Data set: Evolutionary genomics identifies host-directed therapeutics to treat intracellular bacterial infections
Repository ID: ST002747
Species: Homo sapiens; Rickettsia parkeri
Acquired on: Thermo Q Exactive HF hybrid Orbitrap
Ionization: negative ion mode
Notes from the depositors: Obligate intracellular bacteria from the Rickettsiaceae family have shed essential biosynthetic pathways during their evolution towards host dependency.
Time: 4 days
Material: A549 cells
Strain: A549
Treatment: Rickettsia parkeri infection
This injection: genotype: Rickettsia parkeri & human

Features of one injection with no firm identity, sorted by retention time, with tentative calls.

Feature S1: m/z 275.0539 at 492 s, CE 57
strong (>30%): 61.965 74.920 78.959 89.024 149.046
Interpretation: C8H16ClO8-; most likely C8H16O8 as [M+Cl]-. No structure assigned. This ion alone may not settle the call.
Assigned peaks: 149.046 C5H9O5- | 89.024 C3H5O3- | 78.959 CClO2-

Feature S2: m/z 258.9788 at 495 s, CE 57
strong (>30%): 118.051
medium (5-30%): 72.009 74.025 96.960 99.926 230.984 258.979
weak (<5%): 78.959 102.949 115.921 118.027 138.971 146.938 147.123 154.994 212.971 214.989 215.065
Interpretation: Formula: undetermined. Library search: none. The spectrum may be mixed.

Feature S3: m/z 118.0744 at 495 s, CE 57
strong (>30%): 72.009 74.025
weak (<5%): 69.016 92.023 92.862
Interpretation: Formula: undetermined. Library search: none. The spectrum may be mixed.

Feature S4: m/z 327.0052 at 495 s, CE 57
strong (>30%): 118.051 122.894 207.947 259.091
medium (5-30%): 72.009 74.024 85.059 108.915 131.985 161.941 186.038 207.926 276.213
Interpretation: Formula: undetermined. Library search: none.

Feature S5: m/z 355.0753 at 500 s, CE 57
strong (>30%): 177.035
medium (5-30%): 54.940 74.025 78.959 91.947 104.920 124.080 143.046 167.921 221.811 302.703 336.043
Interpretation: Ion formula C10H19N4O6S2-; adduct and structure open. This ion alone may not settle the call.

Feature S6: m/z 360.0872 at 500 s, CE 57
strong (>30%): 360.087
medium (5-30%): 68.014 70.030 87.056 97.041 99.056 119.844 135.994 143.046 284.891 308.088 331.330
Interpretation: C13H18N3O7S-; most likely C13H19N3O7S as [M-H]-. No structure assigned. This scan alone may not settle the call.
Assigned peaks: 360.087 precursor | 308.088 C13H14N3O6- | 143.046 C5H7N2O3- | 99.056 C4H7N2O- | 97.041 C4H5N2O- | 87.056 C3H7N2O- | 70.030 C3H4NO- | 68.014 C3H2NO-
Chance of each structure for C13H19N3O7S [M-H]-: C=CC(=O)NC(CCC(=O)NC(CS)C(=O)NCC(=O)O)C(=O)O (in silico): 10% | O=C(O)CNC(=O)C1CSCCC(=O)NC(C(=O)O)CCC(=O)N1: 7% | O=CC=CNC(CCC(=O)NC(CS)C(=O)NCC(=O)O)C(=O)O (in silico): 4% | something else: 79%

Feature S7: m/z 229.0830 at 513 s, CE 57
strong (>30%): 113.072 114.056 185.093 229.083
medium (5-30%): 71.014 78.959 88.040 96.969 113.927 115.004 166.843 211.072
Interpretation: [M-H]- of C9H14N2O5; probably H-Pro-Asp-OH, O=C(O)CC(NC(=O)C1CCCN1)C(=O)O or a near isomer.
Assigned peaks: 229.083 precursor | 211.072 C9H11N2O4- | 185.093 C8H13N2O3- | 115.004 C4H3O4- | 114.056 C5H8NO2- | 113.072 C5H9N2O- | 88.040 C3H6NO2- | 71.014 C3H3O2-
Chance of each structure for C9H14N2O5 [M-H]-: H-Pro-Asp-OH, O=C(O)CC(NC(=O)C1CCCN1)C(=O)O: 77% | something else: 23%

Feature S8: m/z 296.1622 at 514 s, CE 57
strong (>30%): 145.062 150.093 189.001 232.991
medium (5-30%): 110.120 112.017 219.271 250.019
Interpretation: Formula: undetermined. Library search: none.

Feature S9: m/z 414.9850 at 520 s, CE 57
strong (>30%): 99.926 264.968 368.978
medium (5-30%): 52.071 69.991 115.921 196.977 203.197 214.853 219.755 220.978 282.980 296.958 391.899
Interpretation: Likely inorganic or metal-containing ion.

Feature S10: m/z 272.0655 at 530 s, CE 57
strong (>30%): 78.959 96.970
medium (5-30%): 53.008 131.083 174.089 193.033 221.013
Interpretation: Candidate ion formulas, none certain: C6H15N3O7P-, score 0.19. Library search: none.

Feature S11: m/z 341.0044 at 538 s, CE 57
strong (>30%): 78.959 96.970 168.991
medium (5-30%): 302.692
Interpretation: C6H15O12P2-; most likely C6H16O12P2 as [M-H]-. No structure assigned.
Assigned peaks: 168.991 C3H6O6P- | 96.970 H2O4P- | 78.959 O3P-
Chance of each structure for C6H16O12P2 [M-H]-: 1,6-di-o-phosphono-mannitol, O=P(O)(O)OCC(O)C(O)C(O)C(O)COP(=O)(O)O: 14% | O=P(O)(O)OCC(O)C(O)C(O)C(O)C(O)P(=O)(O)O (in silico): 7% | O=P(O)(O)OCC(O)C(O)C(O)(CO)COP(=O)(O)O (in silico): 3% | something else: 76%

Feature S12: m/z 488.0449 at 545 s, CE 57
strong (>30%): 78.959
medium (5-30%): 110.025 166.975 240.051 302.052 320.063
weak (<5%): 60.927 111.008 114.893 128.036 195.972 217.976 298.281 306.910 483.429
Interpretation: Best ion formula, uncertain: C14H19NO16P-.
Assigned peaks: 320.063 C11H14NO10- | 302.052 C11H12NO9- | 240.051 C10H10NO6- | 166.975 C3H4O6P- | 110.025 C5H4NO2- | 78.959 O3P-

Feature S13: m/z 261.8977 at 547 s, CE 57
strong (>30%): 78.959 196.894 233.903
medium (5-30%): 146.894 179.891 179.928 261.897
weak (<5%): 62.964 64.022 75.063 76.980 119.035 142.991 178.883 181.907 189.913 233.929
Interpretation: Likely inorganic or metal-containing ion.

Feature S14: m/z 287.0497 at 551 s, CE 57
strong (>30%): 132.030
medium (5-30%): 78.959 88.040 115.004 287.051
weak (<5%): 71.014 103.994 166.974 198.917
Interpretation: Formula: undetermined. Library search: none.

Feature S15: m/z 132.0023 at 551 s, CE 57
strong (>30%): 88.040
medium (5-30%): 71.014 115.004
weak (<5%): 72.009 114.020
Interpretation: Formula: undetermined. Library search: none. The spectrum may be mixed.

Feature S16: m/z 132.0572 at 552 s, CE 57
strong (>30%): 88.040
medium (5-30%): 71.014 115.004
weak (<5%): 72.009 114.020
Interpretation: Best ion formula, uncertain: C7H6N3-. Much of the strong signal is not assigned to this ion. The spectrum may be mixed.

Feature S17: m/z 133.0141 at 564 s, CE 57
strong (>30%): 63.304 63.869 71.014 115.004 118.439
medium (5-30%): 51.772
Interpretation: Ion formula C4H5O5-; adduct and structure open. The spectrum may be mixed.
Assigned peaks: 115.004 C4H3O4- | 71.014 C3H3O2-

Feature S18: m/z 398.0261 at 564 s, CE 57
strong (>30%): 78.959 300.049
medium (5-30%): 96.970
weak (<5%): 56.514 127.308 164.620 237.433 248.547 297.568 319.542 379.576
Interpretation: C8H18NO13P2-; most likely C8H19NO13P2 as [M-H]-. No structure assigned.
Assigned peaks: 300.049 C8H15NO9P- | 96.970 H2O4P- | 78.959 O3P-

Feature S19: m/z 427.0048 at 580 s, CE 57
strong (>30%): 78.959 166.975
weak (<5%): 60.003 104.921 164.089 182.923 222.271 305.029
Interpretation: Likely inorganic or metal-containing ion.

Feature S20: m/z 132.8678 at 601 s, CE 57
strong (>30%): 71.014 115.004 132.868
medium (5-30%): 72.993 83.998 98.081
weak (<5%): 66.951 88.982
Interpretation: Formula: undetermined. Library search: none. The spectrum may be mixed.

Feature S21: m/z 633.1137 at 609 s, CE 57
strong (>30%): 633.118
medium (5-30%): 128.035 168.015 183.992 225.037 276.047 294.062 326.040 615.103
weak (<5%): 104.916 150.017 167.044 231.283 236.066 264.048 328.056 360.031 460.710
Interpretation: Mass differences fit H2O to 615.103. Candidate ion formulas, none certain: C20H24F3N4O16-, score 0.33. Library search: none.

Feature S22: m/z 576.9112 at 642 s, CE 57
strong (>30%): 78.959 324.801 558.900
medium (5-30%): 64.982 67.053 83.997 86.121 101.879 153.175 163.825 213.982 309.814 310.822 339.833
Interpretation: Likely inorganic or metal-containing ion.

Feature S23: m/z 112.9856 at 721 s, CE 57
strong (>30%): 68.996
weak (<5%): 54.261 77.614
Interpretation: Tentatively Trifluoroacetic acid, O=C(O)C(F)(F)F (C2HF3O2, [M-H]-). Class: Carboxylic acids and derivatives. This scan alone may not settle the call.
Assigned peaks: 68.996 CF3-
Chance of each structure for C2HF3O2 [M-H]-: Trifluoroacetic acid, O=C(O)C(F)(F)F: 54% | 2,2-difluoro-2-hydroxyacetyl fluoride, O=C(F)C(O)(F)F: 9% | difluoromethyl carbonofluoridate, O=C(F)OC(F)F: 4% | something else: 33%
